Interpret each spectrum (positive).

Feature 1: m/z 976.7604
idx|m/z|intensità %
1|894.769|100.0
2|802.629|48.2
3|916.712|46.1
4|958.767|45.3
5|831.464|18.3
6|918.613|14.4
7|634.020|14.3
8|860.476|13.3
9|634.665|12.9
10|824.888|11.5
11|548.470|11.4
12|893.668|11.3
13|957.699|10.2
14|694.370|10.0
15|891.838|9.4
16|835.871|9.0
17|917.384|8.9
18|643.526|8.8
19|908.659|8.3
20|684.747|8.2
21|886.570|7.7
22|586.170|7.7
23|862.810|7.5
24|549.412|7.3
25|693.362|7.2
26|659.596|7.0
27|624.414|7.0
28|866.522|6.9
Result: Ion formula probably C54H104NO13+. The selected precursor is its M+2 isotope peak. Retention 24.2 min.

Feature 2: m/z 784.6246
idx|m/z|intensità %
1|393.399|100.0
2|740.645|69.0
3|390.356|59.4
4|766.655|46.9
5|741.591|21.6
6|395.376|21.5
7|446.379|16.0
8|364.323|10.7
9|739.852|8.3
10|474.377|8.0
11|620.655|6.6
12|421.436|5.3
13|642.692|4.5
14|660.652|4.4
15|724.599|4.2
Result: Ion formula C45H87NO7P+; adduct and structure open. This scan alone may not settle the call. Retention 24.2 min.

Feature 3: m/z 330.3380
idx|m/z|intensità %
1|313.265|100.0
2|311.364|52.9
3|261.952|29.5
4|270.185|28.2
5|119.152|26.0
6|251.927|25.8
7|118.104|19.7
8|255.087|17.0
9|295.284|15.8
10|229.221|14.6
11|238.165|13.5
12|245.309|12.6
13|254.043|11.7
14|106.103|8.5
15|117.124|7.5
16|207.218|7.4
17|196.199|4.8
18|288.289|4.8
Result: Ion formula probably C20H44NO2+. Some main peaks are unassigned, so the spectrum may be mixed. Retention 24.3 min.

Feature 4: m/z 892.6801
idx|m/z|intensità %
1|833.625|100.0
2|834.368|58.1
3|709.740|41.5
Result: Ion formula C50H96NNaO8P+; adduct and structure open. This scan alone may not settle the call. Retention 24.3 min.

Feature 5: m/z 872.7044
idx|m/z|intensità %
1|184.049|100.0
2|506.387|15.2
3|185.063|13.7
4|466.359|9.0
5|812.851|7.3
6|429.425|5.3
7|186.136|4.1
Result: A weak lead: PC 42:2, C50H96NO8P, [M+H]+. The selected precursor is its M+2 isotope peak. Retention 24.3 min.

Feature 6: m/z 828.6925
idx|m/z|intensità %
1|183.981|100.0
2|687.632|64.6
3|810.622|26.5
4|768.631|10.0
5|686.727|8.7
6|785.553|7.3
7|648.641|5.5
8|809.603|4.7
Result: Ion formula probably C48H94NO9+. This scan alone may not settle the call. Retention 24.3 min.

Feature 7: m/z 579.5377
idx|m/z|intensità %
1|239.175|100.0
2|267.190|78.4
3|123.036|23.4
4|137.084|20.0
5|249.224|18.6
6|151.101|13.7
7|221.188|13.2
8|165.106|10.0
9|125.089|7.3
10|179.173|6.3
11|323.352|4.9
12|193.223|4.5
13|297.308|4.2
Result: Ion formula C37H71O4+; adduct and structure open. This scan alone may not settle the call. Some main peaks are unassigned, so the spectrum may be mixed. Retention 24.4 min.

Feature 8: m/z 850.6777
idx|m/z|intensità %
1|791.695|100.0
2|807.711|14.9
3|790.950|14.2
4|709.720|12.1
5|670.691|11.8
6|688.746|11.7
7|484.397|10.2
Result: Ion formula probably C48H93NNaO9+. Another ion of the same compound would help confirm this. Retention 24.4 min.

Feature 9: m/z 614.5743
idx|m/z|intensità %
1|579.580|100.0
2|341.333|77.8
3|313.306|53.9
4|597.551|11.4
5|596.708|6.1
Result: Ion formula probably C37H76NO5+. This scan alone may not settle the call. Some main peaks are unassigned, so the spectrum may be mixed. Retention 24.4 min.

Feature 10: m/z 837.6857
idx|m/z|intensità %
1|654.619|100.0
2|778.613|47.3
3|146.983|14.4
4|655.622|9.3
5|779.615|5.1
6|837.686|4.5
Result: Probably SM 42:1;O2, C47H95N2O6P, as [M+Na]+. Retention 24.4 min.
Peak formulas, by exact mass: 146.983 = C2H5NaO4P+; 778.613 = C44H86NNaO6P+ loss of C3H9N; 837.686 = C47H95N2NaO6P+ (precursor)

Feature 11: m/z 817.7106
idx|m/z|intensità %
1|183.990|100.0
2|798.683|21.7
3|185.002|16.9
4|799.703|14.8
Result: Ion formula probably C47H96N2O6P+. The selected precursor is its M+2 isotope peak. Retention 24.4 min.

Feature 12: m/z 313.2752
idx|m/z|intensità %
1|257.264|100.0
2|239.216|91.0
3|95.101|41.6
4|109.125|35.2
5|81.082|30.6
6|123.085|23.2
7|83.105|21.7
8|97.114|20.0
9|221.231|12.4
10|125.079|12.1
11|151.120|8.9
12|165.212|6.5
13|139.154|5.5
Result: Ion formula probably C19H37O3+. This scan alone may not settle the call. Some main peaks are unassigned, so the spectrum may be mixed. Retention 24.4 min.

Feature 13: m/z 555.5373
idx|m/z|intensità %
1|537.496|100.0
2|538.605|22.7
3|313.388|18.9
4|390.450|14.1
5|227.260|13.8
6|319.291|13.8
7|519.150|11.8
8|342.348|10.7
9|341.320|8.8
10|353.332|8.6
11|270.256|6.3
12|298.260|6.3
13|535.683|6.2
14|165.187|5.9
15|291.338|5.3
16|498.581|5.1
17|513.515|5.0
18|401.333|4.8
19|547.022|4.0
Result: Ion formula probably C35H71O4+. Another ion of the same compound would help confirm this. Some main peaks are unassigned, so the spectrum may be mixed. Retention 24.4 min.

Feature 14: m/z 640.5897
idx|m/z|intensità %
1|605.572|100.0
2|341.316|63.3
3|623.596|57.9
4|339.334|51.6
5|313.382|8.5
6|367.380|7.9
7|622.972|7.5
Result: Ion formula probably C39H78NO5+. This scan alone may not settle the call. Some main peaks are unassigned, so the spectrum may be mixed. Retention 24.4 min.

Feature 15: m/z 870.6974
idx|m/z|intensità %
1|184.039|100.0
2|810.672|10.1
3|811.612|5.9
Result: Probably PC 42:2, C50H96NO8P, as [M+H]+. Retention 24.4 min.
Peak formulas, by exact mass: 184.039 = C11H6NO2+

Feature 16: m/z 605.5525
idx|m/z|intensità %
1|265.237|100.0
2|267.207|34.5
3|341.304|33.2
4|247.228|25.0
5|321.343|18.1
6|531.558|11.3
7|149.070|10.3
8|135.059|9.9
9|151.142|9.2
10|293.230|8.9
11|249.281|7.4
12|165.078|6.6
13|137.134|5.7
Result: Ion formula probably C39H73O4+. Some main peaks are unassigned, so the spectrum may be mixed. Retention 24.5 min.

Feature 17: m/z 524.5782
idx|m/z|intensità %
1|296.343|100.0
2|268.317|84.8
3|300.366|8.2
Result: Ion formula probably C35H74NO+. Retention 24.5 min.

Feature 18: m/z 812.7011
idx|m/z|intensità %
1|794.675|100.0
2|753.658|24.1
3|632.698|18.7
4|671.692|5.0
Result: Ion formula probably C48H94NO8+. This scan alone may not settle the call. Some main peaks are unassigned, so the spectrum may be mixed. Retention 24.5 min.

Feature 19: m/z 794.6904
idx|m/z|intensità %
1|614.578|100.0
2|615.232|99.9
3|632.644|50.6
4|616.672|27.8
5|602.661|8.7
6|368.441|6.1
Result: Ion formula probably C48H92NO7+. Retention 24.6 min.

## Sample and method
Species: Homo sapiens
MS platform: LTQ Orbitrap Velos
Strain: HEK293T
Treatment: viral protein orf9c plasmid
Time: 48 h
Material: cells
Dataset: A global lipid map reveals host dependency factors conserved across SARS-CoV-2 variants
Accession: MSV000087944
